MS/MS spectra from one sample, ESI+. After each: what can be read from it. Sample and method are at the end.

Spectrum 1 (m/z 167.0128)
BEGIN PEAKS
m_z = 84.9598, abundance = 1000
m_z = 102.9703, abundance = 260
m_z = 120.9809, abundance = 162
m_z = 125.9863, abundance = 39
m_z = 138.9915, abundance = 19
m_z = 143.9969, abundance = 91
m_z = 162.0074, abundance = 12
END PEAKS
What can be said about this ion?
Likely inorganic or metal-containing ion. Eluted at 8.3 min.

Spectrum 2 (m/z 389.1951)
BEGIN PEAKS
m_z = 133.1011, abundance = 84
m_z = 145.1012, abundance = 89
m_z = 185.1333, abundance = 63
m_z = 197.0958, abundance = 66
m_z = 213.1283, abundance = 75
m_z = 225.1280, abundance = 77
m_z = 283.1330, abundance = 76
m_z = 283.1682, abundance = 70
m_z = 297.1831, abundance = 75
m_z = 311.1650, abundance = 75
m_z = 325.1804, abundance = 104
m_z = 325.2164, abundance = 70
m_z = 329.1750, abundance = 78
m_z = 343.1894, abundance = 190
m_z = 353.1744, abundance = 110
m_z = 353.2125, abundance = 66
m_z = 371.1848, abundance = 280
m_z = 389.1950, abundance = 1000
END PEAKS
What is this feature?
Best ion formula, uncertain: C22H29O6+. Eluted at 7.7 min.
Assigned peaks: 133.1011 = C10H13+; 145.1012 = C11H13+; 185.1333 = C14H17+; 197.0958 = C14H13O+; 213.1283 = C15H17O+; 225.1280 = C16H17O+; 283.1330 = C18H19O3+; 311.1650 = C20H23O3+; 325.1804 = C21H25O3+; 329.1750 = C20H25O4+; 353.1744 = C22H25O4+; 371.1848 = C22H27O5+; 389.1950 = precursor

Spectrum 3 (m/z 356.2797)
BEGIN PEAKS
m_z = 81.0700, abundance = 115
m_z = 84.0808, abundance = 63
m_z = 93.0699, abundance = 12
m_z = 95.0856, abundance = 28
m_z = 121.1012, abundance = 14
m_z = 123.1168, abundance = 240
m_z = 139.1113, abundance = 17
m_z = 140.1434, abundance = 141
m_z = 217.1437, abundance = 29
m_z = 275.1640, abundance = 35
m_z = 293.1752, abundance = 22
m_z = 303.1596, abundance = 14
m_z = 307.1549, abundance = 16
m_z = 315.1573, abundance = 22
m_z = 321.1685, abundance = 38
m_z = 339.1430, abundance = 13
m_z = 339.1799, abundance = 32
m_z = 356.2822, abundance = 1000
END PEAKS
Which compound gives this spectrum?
Tentative formulas, best first: C20H38NO4+ 0.60. Assuming C20H38NO4+: peaks explained: 217.1437 C11H21O4+, 139.1113 C9H15O+, 123.1168 C9H15+, 121.1012 C9H13+, 95.0856 C7H11+, 93.0699 C7H9+, 81.0700 C6H9+. Eluted at 7.6 min.

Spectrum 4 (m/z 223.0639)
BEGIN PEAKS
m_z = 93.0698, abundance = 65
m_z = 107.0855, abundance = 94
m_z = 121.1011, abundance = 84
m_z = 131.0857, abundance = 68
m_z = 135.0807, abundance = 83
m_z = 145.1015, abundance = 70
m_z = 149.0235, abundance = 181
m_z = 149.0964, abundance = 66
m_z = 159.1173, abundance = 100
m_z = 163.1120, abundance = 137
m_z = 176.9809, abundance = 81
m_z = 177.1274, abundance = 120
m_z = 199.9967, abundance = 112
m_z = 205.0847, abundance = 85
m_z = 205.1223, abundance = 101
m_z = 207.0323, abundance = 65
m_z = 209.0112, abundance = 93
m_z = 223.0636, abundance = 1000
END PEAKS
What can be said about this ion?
Best ion formula, uncertain: C9H19S3+. A better scan would help confirm this. Eluted at 8.1 min.

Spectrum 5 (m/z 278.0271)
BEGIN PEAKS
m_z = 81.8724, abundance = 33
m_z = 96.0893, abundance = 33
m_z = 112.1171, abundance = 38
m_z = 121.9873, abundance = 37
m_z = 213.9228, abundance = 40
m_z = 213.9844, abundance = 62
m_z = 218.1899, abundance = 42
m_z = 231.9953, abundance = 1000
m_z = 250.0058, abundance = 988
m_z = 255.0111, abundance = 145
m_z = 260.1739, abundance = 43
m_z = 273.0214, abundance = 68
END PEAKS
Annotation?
Likely metal adduct ion. Eluted at 8.4 min.

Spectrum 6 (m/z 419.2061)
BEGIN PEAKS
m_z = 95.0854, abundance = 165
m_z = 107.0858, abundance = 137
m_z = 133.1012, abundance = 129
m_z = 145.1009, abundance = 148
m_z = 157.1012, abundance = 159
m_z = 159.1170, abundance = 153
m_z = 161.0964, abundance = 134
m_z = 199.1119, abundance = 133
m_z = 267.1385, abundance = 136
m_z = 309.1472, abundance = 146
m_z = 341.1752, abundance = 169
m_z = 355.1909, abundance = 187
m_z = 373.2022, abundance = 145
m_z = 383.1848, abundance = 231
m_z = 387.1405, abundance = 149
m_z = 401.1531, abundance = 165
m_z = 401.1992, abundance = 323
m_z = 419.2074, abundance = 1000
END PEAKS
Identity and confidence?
Best ion formula, uncertain: C23H31O7+. Eluted at 7.6 min.
Assigned peaks: 95.0854 = C7H11+; 107.0858 = C8H11+; 133.1012 = C10H13+; 145.1009 = C11H13+; 157.1012 = C12H13+; 159.1170 = C12H15+; 161.0964 = C11H13O+; 199.1119 = C14H15O+; 267.1385 = C18H19O2+; 341.1752 = C21H25O4+; 355.1909 = C22H27O4+; 373.2022 = C22H29O5+; 383.1848 = C23H27O5+; 419.2074 = precursor

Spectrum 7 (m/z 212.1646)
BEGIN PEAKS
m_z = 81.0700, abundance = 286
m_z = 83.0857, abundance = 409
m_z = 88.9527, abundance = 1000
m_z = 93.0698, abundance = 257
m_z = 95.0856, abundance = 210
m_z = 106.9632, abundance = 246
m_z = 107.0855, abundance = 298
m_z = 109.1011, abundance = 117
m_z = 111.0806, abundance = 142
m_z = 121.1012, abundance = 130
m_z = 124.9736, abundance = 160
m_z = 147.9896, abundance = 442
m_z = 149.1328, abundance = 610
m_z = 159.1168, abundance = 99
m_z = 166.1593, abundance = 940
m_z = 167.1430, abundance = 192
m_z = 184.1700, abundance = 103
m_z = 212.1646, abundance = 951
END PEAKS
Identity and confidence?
The ion is C12H22NO2+. Eluted at 8.3 min.
Candidates, with the chance of each: azacyclotridecane-2,13-dione, O=C1CCCCCCCCCCC(=O)N1 as [M+H]+ 0.16; 12-amino-12-oxododecanoic acid, NC(=O)CCCCCCCCCCC(=O)O as [M+H-H2O]+ (in silico) 0.09; other 0.75
Assigned peaks: 81.0700 = C6H9+; 83.0857 = C6H11+; 93.0698 = C7H9+; 95.0856 = C7H11+; 107.0855 = C8H11+; 109.1011 = C8H13+; 111.0806 = C7H11O+; 121.1012 = C9H13+; 149.1328 = C11H17+; 159.1168 = C12H15+; 166.1593 = C11H20N+; 167.1430 = C11H19O+; 184.1700 = C11H22NO+; 212.1646 = precursor

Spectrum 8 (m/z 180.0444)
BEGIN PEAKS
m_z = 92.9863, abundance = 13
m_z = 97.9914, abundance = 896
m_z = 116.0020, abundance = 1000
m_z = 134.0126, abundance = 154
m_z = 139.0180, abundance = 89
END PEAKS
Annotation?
Likely calcium adduct ion: CaC6H10N3O+. Eluted at 8.3 min.

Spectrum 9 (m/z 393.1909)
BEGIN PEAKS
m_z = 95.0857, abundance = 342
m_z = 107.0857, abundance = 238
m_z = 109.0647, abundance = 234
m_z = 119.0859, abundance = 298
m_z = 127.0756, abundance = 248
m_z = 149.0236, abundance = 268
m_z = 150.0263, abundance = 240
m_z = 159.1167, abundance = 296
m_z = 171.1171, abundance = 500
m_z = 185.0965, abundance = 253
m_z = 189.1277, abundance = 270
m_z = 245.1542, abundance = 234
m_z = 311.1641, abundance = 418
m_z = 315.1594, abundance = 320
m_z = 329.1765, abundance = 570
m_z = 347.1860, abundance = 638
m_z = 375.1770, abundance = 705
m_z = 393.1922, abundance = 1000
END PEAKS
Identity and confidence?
Ion C21H29O7+, likely [M+H]+ of C21H28O7; structure open. Eluted at 8.0 min.
Assigned peaks: 95.0857 = C7H11+; 107.0857 = C8H11+; 109.0647 = C7H9O+; 119.0859 = C9H11+; 127.0756 = C7H11O2+; 149.0236 = C8H5O3+; 159.1167 = C12H15+; 171.1171 = C13H15+; 185.0965 = C13H13O+; 189.1277 = C13H17O+; 245.1542 = C16H21O2+; 311.1641 = C20H23O3+; 315.1594 = C19H23O4+; 347.1860 = C20H27O5+; 393.1922 = precursor

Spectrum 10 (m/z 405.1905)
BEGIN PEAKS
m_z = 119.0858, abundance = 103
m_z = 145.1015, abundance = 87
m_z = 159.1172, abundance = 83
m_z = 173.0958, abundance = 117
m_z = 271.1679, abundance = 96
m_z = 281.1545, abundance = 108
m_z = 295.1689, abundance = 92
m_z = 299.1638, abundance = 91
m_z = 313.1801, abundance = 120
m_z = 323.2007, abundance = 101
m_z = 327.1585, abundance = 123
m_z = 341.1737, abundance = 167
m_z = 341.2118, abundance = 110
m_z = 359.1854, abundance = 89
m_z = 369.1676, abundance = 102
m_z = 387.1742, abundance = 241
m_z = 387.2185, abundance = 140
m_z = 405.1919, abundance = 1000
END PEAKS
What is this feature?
Ion C22H29O7+, likely [M+H]+ of C22H28O7; structure open. Eluted at 7.8 min.
Assigned peaks: 119.0858 = C9H11+; 145.1015 = C11H13+; 159.1172 = C12H15+; 173.0958 = C12H13O+; 281.1545 = C19H21O2+; 295.1689 = C20H23O2+; 299.1638 = C19H23O3+; 313.1801 = C20H25O3+; 327.1585 = C20H23O4+; 359.1854 = C21H27O5+; 405.1919 = precursor

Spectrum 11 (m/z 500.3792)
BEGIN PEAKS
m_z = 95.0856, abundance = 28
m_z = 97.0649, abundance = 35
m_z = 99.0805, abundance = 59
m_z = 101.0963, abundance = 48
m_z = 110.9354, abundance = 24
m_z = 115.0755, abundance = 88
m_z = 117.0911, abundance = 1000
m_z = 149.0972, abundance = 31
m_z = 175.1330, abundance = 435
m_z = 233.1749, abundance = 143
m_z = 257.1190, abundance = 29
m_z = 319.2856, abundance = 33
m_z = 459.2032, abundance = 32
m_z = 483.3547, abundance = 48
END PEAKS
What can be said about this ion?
Likely PPG (8), CC(O)COC(C)COC(C)COC(C)COC(C)COC(C)COC(C)COC(C)CO (C24H50O9, [M+NH4]+). Likely class: Organooxygen compounds. Eluted at 7.7 min.
Candidates for C24H50O9 [M+NH4]+, with the chance of each: PPG (8), CC(O)COC(C)COC(C)COC(C)COC(C)COC(C)COC(C)COC(C)CO 0.76; OCCCOCCCOCCCOCCCOCCCOCCCOCCCOCCCO 0.05; CC(O)COC(C)COC(C)COC(C)COCC(C)OCC(C)OCC(C)OCC(C)O 0.04; other 0.15
Assigned peaks: 99.0805 = C6H11O+; 101.0963 = C6H13O+; 115.0755 = C6H11O2+; 117.0911 = C6H13O2+; 175.1330 = C9H19O3+; 233.1749 = C12H25O4+

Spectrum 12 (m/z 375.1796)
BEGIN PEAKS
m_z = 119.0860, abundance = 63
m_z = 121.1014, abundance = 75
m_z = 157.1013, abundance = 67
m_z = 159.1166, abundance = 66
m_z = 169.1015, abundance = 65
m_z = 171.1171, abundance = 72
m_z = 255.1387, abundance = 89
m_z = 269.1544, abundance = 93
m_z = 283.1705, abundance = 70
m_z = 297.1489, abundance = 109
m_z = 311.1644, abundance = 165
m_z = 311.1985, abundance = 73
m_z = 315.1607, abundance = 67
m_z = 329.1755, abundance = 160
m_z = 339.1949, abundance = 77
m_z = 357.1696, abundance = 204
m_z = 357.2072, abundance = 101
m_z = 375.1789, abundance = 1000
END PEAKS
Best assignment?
Best ion formula, uncertain: C21H27O6+. Eluted at 7.8 min.
Assigned peaks: 119.0860 = C9H11+; 121.1014 = C9H13+; 157.1013 = C12H13+; 159.1166 = C12H15+; 169.1015 = C13H13+; 171.1171 = C13H15+; 255.1387 = C17H19O2+; 269.1544 = C18H21O2+; 297.1489 = C19H21O3+; 311.1644 = C20H23O3+; 329.1755 = C20H25O4+; 357.1696 = C21H25O5+; 375.1789 = precursor

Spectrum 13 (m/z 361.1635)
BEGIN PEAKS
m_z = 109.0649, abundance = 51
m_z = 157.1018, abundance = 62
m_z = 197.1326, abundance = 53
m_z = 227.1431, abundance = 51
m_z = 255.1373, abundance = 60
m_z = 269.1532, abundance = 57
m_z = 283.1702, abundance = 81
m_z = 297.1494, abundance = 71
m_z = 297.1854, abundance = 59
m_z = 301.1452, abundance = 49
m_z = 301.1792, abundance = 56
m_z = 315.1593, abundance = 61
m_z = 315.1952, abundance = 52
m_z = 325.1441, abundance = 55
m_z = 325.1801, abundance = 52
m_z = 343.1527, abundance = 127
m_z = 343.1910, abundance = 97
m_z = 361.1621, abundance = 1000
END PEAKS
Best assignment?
Precursor loses H2O to 343.1527. Low-mass fragments fit 157.1018 C12H13+, 109.0649 C7H9O+. Eluted at 8.0 min.

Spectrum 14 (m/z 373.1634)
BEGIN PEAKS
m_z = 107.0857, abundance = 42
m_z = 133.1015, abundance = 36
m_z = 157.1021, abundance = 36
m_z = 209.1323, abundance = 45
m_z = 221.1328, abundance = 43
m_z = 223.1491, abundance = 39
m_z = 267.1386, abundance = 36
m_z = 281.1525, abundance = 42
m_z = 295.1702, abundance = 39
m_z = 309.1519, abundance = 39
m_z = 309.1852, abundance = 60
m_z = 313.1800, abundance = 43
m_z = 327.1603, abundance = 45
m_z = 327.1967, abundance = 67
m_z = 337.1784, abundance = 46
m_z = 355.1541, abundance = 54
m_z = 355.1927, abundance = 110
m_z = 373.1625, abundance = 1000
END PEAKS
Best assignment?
Best ion formula, uncertain: C19H26NaO6+. A better scan would help confirm this. Eluted at 7.6 min.
Assigned peaks: 107.0857 = C8H11+; 133.1015 = C10H13+; 157.1021 = C12H13+; 209.1323 = C16H17+; 221.1328 = C17H17+; 223.1491 = C17H19+; 267.1386 = C18H19O2+; 373.1625 = precursor

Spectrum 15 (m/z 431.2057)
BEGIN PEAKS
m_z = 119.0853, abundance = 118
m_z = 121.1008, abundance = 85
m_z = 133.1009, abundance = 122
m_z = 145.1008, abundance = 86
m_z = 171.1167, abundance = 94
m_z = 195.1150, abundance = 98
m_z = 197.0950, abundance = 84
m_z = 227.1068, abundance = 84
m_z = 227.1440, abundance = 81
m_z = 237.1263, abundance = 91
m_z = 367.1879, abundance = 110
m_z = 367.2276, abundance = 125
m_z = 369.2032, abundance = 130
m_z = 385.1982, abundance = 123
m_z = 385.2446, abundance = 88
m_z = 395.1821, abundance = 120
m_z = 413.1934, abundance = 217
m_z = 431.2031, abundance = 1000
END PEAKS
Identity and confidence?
The ion is C24H31O7+. A better scan would help confirm this. Eluted at 8.0 min.

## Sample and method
Source given for the study: environmental samples
Acquired on: Q Exactive
Method: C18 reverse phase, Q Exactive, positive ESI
Extract: solid phase extraction (PPL), methanol
Material: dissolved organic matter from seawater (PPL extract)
Project: Lab ETNP 2017 and 2018
